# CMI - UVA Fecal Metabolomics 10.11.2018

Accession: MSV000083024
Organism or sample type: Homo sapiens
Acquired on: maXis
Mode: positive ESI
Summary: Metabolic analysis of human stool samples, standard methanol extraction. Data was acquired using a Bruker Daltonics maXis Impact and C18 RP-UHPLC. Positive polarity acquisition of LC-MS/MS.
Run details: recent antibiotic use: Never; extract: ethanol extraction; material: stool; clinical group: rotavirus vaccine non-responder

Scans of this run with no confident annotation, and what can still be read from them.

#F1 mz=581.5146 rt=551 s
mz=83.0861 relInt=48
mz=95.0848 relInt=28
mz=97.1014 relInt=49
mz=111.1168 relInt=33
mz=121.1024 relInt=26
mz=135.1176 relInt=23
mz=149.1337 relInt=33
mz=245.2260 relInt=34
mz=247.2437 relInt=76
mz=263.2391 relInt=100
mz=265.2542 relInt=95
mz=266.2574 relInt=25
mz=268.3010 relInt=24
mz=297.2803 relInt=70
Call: C36H69O5+; most likely C36H68O5 as [M+H]+. No structure assigned. Estimated probability 0.76.
Fragment ions: 297.2803 = C19H37O2+; 265.2542 = C18H33O+; 263.2391 = C18H31O+; 247.2437 = C18H31+; 149.1337 = C11H17+; 135.1176 = C10H15+; 121.1024 = C9H13+; 111.1168 = C8H15+; 97.1014 = C7H13+; 83.0861 = C6H11+
Structure candidates for C36H68O5 [M+H]+, most likely first: [(Z,12R)-12-hydroxyoctadec-9-enoyl] 12-hydroxyoctadecanoate, CCCCCCC(O)CC=CCCCCCCCC(=O)OC(=O)CCCCCCCCCCC(O)CCCCCC (36%); 12-[(Z,12R)-12-hydroxyoctadec-9-enoyl]oxyoctadecanoic acid, CCCCCCC(O)CC=CCCCCCCCC(=O)OC(CCCCCC)CCCCCCCCCCC(=O)O (11%); 10-[(E)-17-carboxyheptadec-6-en-9-yl]oxyoctadecanoic acid, CCCCCC=CCC(CCCCCCCCC(=O)O)OC(CCCCCCCC)CCCCCCCCC(=O)O (3%); something else (50%)

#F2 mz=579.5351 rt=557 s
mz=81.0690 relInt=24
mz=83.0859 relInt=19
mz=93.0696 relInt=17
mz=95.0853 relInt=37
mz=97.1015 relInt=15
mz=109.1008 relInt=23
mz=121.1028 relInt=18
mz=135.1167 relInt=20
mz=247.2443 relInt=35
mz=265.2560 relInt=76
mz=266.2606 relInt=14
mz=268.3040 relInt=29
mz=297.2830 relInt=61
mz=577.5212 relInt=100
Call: Best ion formula, uncertain: C37H71O4+.

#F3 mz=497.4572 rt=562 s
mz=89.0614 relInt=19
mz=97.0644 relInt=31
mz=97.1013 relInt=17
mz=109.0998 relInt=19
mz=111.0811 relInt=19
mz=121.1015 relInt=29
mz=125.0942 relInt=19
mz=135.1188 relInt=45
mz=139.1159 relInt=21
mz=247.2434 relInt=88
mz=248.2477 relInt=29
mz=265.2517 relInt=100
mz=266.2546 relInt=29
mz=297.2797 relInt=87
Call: Best ion formula, uncertain: C31H61O4+. This scan alone may not settle the call.

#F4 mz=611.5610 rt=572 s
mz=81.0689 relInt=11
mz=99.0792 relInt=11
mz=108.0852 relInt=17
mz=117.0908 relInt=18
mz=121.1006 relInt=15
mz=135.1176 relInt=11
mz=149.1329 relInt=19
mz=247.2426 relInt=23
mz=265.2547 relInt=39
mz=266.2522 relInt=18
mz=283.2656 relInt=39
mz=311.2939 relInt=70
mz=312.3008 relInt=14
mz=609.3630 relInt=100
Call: Best ion formula, uncertain: C38H75O5+.

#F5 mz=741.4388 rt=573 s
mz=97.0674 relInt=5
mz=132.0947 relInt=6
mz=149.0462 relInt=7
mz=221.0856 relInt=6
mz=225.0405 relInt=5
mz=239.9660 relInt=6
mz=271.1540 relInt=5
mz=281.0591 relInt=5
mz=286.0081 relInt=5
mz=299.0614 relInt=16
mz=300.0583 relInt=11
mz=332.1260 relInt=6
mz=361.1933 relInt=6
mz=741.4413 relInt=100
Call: Unassigned.

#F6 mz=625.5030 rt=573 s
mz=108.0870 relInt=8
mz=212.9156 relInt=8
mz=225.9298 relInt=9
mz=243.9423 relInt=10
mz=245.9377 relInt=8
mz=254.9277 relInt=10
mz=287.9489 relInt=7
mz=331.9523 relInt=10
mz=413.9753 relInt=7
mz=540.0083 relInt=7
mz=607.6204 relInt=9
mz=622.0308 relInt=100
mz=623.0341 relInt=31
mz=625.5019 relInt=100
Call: Likely inorganic or metal-containing ion. Estimated probability 0.65.

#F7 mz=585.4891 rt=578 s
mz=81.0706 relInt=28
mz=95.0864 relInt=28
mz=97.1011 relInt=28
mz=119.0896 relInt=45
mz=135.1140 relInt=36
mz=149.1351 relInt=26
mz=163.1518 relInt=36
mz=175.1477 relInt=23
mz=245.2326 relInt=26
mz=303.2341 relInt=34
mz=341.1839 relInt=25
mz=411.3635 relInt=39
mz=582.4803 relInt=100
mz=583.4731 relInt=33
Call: Best ion formula, uncertain: C38H65O4+. Much of the strong signal is not assigned to this ion.

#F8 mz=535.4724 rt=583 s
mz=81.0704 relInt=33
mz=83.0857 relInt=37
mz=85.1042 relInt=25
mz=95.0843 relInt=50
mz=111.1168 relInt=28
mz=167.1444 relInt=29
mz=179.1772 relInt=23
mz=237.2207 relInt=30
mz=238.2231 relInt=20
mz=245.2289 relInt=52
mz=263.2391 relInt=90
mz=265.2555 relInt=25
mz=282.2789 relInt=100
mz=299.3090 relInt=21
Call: Best ion formula, uncertain: C34H63O4+. This scan alone may not settle the call. Much of the strong signal is not assigned to this ion.

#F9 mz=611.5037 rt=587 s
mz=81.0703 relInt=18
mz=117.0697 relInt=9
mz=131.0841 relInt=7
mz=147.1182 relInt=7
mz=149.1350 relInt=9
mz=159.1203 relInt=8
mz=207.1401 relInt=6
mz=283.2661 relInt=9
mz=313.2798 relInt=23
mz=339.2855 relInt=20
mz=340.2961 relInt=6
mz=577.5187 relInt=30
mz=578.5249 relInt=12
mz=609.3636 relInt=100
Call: Best ion formula, uncertain: C40H67O4+. This scan alone may not settle the call. Much of the strong signal is not assigned to this ion.

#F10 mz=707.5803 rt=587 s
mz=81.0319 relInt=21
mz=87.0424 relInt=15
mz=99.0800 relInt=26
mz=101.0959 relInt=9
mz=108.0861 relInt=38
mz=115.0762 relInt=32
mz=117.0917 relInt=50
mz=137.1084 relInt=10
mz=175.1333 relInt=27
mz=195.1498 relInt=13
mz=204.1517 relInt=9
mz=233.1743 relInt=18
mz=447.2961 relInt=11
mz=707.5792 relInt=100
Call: Fragments with one fitting formula: 137.1084 C8H13N2+, 117.0917 C6H13O2+, 115.0762 C6H11O2+.

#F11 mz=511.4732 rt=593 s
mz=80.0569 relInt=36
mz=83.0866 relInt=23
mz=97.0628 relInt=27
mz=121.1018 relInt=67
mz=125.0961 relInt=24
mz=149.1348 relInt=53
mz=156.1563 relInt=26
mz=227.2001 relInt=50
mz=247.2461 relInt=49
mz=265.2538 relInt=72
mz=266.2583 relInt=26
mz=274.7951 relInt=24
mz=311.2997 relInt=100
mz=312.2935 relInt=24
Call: Best ion formula, uncertain: C32H63O4+. Much of the strong signal is not assigned to this ion.
